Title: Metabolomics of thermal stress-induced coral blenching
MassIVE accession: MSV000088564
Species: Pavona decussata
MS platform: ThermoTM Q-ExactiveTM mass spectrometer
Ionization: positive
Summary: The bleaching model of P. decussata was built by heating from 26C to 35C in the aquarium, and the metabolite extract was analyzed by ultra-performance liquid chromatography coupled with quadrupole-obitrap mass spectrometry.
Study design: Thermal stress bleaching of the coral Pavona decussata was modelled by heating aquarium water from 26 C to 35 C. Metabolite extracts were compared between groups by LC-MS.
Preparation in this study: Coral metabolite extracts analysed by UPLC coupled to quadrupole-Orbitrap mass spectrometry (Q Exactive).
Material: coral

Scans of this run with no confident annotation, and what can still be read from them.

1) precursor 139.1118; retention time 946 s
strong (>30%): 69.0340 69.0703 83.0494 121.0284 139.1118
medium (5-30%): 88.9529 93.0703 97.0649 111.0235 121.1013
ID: The ion is C9H15O+. Confidence 1.00.
Peaks: 139.1118 C9H15O+ (precursor); 121.1013 C9H13+; 97.0649 C6H9O+; 93.0703 C7H9+; 83.0494 C5H7O+; 69.0703 C5H9+; 69.0340 C4H5O+

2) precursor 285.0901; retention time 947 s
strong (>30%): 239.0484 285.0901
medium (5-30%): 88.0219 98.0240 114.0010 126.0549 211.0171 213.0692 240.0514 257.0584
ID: Best ion formula, uncertain: C12H17N2O4S+. Confidence 0.79.
Peaks: 285.0901 C12H17N2O4S+ (precursor); 239.0484 C10H11N2O3S+; 213.0692 C9H13N2O2S+; 211.0171 C8H7N2O3S+; 126.0549 C6H8NO2+; 114.0010 C4H4NOS+; 98.0240 C4H4NO2+; 88.0219 C3H6NS+

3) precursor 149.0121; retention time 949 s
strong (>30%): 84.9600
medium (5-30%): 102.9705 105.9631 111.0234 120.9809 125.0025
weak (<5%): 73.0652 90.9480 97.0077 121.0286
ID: Reads as calcium adduct ion (CaC3H9O4+). Confidence 0.72.

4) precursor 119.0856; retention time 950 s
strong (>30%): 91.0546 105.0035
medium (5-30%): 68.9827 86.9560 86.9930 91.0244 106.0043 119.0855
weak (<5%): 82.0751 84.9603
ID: The ion is C9H11+. Possibly formed in the source. Some main peaks are unassigned, so the spectrum may be mixed.

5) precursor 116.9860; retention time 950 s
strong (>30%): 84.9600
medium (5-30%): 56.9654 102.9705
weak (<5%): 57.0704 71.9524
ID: Reads as inorganic or metal-containing ion. Confidence 0.80.

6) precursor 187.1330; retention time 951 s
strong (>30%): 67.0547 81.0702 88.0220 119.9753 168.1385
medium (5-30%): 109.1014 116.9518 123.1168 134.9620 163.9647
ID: C10H19O3+; most likely C10H18O3 as [M+H]+. No structure assigned.

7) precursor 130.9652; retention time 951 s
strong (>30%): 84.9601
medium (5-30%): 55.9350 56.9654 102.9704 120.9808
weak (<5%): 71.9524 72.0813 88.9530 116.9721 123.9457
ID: Reads as inorganic or metal-containing ion. Confidence 0.80.

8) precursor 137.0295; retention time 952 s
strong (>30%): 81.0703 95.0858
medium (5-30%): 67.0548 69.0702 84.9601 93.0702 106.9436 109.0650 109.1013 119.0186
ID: No confident match or formula.

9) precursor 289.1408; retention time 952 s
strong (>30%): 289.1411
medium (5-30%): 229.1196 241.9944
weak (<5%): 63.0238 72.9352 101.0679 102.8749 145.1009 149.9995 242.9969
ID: Best ion formula, uncertain: C15H22NaO4+. Confidence 0.89.
Peaks: 289.1411 C15H22NaO4+ (precursor); 229.1196 C13H18NaO2+; 145.1009 C11H13+; 63.0238 C5H3+
Chance of each structure for C15H22O4 [M+Na]+: CC(=O)C=C=C1C(C)(C)CC(OC(C)=O)CC1(C)O: 0.20; CC(=O)C=CC1(O)C(C)=CC(OC(C)=O)CC1(C)C: 0.06; CC(=O)C=CC12CC(OC(C)=O)CC(C)(C)C1(C)O2 (in silico): 0.03; something else: 0.71

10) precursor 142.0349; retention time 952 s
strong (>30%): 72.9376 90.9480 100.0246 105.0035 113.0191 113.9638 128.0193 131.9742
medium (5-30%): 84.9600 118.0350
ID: Losses from the precursor: C2H2O to 100.0246.

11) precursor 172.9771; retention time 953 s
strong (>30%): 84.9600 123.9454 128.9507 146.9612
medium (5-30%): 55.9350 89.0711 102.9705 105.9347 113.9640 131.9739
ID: Reads as inorganic or metal-containing ion. Confidence 0.80.

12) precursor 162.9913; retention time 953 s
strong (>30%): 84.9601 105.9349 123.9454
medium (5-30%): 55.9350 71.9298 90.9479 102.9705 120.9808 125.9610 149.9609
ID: Reads as inorganic or metal-containing ion. Confidence 0.80.

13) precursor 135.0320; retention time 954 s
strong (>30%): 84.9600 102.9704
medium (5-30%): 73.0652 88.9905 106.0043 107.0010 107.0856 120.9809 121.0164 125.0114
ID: Reads as magnesium adduct ion (MgC3H11O2S+). Confidence 0.85.

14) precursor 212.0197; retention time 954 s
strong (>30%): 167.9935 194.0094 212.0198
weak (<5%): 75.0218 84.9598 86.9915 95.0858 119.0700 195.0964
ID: C9H10NOS2+; most likely C9H9NOS2 as [M+H]+. No structure assigned. Likely class: Benzothiazoles. Confidence 0.86.
Peaks: 212.0198 C9H10NOS2+ (precursor); 194.0094 C9H8NS2+; 167.9935 C7H6NS2+
Chance of each structure for C9H9NOS2 [M+H]+: 2-(1,3-benzothiazol-2-ylsulfanyl)ethanol, OCCSc1nc2ccccc2s1: 0.47; something else: 0.53

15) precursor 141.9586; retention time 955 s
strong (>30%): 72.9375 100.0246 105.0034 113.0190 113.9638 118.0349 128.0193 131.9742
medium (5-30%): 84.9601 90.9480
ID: Reads as iron adduct ion (FeC3H4NO2+). Confidence 0.93.

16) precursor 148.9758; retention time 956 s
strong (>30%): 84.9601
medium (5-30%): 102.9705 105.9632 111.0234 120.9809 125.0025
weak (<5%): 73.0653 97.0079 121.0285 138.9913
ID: Reads as inorganic or metal-containing ion. This scan alone may not settle the call. Confidence 0.78.

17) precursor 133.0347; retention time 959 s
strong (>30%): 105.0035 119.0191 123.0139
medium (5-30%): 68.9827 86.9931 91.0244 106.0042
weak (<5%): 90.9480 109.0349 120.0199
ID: Reads as magnesium adduct ion (MgC3H9O4+). Confidence 0.97.

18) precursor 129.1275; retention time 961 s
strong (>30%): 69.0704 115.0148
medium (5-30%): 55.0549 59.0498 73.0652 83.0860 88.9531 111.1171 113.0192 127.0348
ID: C8H17O+; most likely C8H16O as [M+H]+. No structure assigned. Some main peaks are unassigned, so the spectrum may be mixed.

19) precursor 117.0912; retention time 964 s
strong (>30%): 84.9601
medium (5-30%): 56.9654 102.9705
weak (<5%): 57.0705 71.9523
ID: Best ion formula, uncertain: C6H13O2+. Some main peaks are unassigned, so the spectrum may be mixed.

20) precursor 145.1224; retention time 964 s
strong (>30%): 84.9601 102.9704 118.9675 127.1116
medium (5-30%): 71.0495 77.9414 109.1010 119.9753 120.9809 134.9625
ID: C8H17O2+; most likely C8H16O2 as [M+H]+. No structure assigned. Some main peaks are unassigned, so the spectrum may be mixed.

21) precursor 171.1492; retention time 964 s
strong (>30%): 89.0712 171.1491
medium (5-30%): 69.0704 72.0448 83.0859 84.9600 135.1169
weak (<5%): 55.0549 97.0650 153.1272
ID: Tentatively 3-Cyclohexyl-1,1-dimethylurea, CN(C)C(=O)NC1CCCCC1 (C9H18N2O, [M+H]+). Confidence 0.61.
Peaks: 171.1491 C9H19N2O+ (precursor); 97.0650 C6H9O+; 89.0712 C3H9N2O+; 83.0859 C6H11+; 72.0448 C3H6NO+; 69.0704 C5H9+; 55.0549 C4H7+
Chance of each structure for C9H18N2O [M+H]+: 3-Cyclohexyl-1,1-dimethylurea, CN(C)C(=O)NC1CCCCC1: 0.61; something else: 0.39

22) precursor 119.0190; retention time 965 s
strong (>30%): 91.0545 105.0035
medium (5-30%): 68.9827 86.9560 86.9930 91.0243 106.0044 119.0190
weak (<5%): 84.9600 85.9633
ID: Reads as magnesium adduct ion (MgC2H7O4+). Confidence 0.97.

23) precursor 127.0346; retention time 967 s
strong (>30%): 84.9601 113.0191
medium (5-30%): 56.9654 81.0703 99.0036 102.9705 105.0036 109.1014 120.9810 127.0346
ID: Losses from the precursor: C2H4 to 99.0036.

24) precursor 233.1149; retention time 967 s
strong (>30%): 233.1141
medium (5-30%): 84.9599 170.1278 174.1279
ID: Best ion formula, uncertain: C12H18NaO3+. This scan alone may not settle the call.

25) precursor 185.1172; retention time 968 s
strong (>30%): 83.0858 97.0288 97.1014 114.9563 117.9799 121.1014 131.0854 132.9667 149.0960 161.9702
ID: C10H17O3+; most likely C10H16O3 as [M+H]+. No structure assigned. Confidence 0.83.
Peaks: 149.0960 C10H13O+; 131.0854 C10H11+; 121.1014 C9H13+; 97.1014 C7H13+; 97.0288 C5H5O2+; 83.0858 C6H11+

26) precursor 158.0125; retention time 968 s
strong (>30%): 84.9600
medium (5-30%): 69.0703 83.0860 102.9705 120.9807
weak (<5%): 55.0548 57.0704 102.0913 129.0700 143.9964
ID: Reads as calcium adduct ion (CaC4H8NO3+). Confidence 0.67.

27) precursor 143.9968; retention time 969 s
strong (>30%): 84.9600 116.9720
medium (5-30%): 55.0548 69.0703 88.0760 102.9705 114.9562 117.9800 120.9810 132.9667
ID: Reads as inorganic or metal-containing ion. Confidence 0.80.

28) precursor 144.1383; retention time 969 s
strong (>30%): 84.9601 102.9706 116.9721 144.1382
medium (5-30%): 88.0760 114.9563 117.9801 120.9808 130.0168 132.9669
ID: C8H18NO+; most likely C8H17NO as [M+H]+. No structure assigned. Some main peaks are unassigned, so the spectrum may be mixed.

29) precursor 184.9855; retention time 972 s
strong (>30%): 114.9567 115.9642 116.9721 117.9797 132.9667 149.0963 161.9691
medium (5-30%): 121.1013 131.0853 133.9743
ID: Reads as inorganic or metal-containing ion. Confidence 0.80.

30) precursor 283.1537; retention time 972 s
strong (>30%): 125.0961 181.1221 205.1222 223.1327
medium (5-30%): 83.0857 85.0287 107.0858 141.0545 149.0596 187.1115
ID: C15H23O5+; most likely C15H22O5 as [M+H]+. No structure assigned. Confidence 0.88.
Peaks: 223.1327 C13H19O3+; 205.1222 C13H17O2+; 187.1115 C13H15O+; 181.1221 C11H17O2+; 149.0596 C9H9O2+; 141.0545 C7H9O3+; 125.0961 C8H13O+; 107.0858 C8H11+; 85.0287 C4H5O2+; 83.0857 C6H11+
